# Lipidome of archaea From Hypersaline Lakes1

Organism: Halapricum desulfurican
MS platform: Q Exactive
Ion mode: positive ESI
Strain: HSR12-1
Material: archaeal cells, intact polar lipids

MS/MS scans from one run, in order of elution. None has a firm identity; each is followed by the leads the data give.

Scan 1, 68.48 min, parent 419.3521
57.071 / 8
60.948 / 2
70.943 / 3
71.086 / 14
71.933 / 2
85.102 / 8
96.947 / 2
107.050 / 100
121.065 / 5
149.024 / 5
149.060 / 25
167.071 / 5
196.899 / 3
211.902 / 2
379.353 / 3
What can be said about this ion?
Likely formula C27H46O3 ([M+H]+, ion C27H47O3+). Class: Fatty Acyls. Confidence 0.98.
Structure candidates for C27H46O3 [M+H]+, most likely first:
- octadecyl 3-(4-hydroxyphenyl)propanoate, CCCCCCCCCCCCCCCCCCOC(=O)CCc1ccc(O)cc1 29%
- other 71%
Assigned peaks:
- m/z 167.071 C9H11O3+
- m/z 149.060 C9H9O2+
- m/z 121.065 C8H9O+
- m/z 107.050 C7H7O+
- m/z 85.102 C6H13+
- m/z 71.086 C5H11+
- m/z 57.071 C4H9+

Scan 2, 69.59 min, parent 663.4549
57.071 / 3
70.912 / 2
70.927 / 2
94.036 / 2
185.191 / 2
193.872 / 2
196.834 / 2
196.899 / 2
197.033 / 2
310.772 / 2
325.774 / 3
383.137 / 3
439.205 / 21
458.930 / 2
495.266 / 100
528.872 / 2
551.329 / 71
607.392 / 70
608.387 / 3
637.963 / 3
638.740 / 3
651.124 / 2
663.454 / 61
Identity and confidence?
Ion formula C42H64O4P+; adduct and structure open.

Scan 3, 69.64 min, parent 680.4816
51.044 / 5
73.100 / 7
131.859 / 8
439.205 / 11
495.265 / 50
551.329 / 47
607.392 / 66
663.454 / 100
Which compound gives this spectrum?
Ion formula C42H67NO4P+; adduct and structure open.

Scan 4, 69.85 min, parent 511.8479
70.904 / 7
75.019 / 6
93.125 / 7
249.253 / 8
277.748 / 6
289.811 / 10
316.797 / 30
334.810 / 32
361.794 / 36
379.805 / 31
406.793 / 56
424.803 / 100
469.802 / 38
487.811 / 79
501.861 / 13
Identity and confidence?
Likely inorganic or metal-containing ion. Confidence 0.80.

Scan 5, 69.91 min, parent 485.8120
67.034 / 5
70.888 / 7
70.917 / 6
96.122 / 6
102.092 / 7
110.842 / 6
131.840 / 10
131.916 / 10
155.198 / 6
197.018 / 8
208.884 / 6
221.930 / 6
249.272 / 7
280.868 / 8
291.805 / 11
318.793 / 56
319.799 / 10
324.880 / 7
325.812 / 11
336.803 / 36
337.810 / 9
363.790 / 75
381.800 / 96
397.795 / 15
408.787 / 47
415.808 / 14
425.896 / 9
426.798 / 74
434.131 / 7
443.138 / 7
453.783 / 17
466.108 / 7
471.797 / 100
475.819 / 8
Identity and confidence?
Likely inorganic or metal-containing ion. Confidence 0.80.

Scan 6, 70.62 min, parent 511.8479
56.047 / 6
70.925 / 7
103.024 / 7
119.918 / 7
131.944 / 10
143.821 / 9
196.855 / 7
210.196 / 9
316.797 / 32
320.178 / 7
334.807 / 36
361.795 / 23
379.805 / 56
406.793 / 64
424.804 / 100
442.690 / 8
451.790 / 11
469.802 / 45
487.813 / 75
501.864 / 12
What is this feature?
Likely inorganic or metal-containing ion. Confidence 0.80.

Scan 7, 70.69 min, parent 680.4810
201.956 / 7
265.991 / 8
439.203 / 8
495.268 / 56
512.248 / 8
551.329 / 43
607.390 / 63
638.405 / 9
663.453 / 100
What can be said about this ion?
Ion formula C42H67NO4P+; adduct and structure open. Another ion of the same compound would help confirm this.

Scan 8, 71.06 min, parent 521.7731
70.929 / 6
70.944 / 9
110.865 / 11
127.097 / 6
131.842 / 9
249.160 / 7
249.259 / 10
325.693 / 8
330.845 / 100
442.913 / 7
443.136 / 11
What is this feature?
Likely inorganic or metal-containing ion. Confidence 0.65.

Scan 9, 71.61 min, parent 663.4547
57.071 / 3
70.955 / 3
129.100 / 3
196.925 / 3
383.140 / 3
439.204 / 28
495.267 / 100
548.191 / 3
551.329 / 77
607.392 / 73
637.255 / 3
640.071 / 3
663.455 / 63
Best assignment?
[M+H]+ of C42H63O4P, probably Tris(2,4-di-tert-butylphenyl)phosphate, CC(C)(C)c1ccc(OP(=O)(Oc2ccc(C(C)(C)C)cc2C(C)(C)C)Oc2ccc(C(C)(C)C)cc2C(C)(C)C)c(C(C)(C)C)c1.

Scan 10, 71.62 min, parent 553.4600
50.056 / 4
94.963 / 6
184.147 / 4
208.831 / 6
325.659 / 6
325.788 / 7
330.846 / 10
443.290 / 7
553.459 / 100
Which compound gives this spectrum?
Ion formula C35H62NaO3+; adduct and structure open. Another ion of the same compound would help confirm this.

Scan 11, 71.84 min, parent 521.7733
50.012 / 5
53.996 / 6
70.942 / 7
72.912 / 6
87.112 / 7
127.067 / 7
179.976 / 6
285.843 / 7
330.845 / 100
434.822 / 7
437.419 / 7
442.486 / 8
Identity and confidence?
Likely inorganic or metal-containing ion. Confidence 0.65.

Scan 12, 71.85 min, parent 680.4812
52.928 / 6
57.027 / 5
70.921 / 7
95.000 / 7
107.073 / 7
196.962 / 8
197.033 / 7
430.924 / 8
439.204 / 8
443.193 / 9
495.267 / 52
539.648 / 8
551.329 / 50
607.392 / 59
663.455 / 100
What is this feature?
Ion formula C42H67NO4P+; adduct and structure open.

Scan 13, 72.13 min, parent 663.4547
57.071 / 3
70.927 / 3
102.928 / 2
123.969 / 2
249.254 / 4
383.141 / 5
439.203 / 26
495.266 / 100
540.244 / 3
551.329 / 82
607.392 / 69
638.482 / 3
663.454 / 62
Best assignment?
[M+H]+ of C42H63O4P, probably Tris(2,4-di-tert-butylphenyl)phosphate, CC(C)(C)c1ccc(OP(=O)(Oc2ccc(C(C)(C)C)cc2C(C)(C)C)Oc2ccc(C(C)(C)C)cc2C(C)(C)C)c(C(C)(C)C)c1.

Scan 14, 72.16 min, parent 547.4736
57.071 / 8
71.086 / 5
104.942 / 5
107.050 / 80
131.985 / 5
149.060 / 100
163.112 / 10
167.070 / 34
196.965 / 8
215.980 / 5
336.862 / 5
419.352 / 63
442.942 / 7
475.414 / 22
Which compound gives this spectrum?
Fragments with one fitting formula: 107.050 C7H7O+, 71.086 C5H11+, 57.071 C4H9+.

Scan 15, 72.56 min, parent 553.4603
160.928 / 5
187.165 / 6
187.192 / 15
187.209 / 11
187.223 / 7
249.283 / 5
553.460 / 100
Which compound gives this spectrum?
Ion formula C35H62NaO3+; adduct and structure open. Another ion of the same compound would help confirm this.

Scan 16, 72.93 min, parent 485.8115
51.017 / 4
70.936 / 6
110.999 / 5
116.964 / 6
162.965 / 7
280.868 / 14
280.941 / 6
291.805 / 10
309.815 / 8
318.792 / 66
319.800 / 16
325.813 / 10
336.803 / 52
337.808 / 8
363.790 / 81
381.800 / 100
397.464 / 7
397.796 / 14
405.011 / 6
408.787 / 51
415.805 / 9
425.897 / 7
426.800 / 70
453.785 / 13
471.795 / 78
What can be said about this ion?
Likely inorganic or metal-containing ion. Confidence 0.80.
